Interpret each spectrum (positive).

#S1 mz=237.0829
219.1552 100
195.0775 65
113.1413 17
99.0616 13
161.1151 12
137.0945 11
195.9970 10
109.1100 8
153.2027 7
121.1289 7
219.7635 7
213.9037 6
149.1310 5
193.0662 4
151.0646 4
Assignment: Reads as calcium adduct ion (CaC8H21O3S+). This scan alone may not settle the call. Observed at 0.7 min.

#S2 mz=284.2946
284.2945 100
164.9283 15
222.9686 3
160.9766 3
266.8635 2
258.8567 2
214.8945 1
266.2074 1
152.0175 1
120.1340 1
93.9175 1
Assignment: Ion formula probably C18H38NO+. This scan alone may not settle the call. Observed at 0.8 min.

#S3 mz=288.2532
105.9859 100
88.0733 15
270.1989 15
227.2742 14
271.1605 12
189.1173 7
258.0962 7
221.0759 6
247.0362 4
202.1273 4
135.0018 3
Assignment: Ion formula probably C16H34NO3+. This scan alone may not settle the call. Much of the strong signal is not assigned to this ion. Observed at 0.8 min.

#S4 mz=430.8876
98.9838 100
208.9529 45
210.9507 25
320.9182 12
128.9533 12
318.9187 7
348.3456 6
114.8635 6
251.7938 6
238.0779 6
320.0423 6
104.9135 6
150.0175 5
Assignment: Reads as inorganic or metal-containing ion. Observed at 1.5 min.

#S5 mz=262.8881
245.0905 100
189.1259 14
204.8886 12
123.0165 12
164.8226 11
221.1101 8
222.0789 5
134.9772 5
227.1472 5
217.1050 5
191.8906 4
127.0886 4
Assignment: Reads as inorganic or metal-containing ion. This scan alone may not settle the call. Observed at 1.5 min.

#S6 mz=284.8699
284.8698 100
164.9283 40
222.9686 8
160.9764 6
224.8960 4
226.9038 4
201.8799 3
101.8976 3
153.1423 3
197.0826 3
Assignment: Reads as inorganic or metal-containing ion. Observed at 1.8 min.

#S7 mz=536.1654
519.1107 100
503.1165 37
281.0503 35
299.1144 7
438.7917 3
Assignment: Reads as siloxane background ion. This scan alone may not settle the call. Observed at 2.4 min.

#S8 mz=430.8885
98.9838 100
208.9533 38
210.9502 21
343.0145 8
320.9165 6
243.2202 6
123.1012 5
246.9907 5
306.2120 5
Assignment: Reads as inorganic or metal-containing ion. Observed at 2.4 min.

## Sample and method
Species: Homo sapiens
MS platform: LTQ Orbitrap Velos
Study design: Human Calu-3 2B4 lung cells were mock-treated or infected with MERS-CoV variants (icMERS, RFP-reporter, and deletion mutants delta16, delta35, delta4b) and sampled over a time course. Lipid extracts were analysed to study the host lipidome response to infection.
Material: Calu-3 2B4 cells
Time: 18 hours
Treatment: mock infection
Method: lipidomics, positive mode
Study: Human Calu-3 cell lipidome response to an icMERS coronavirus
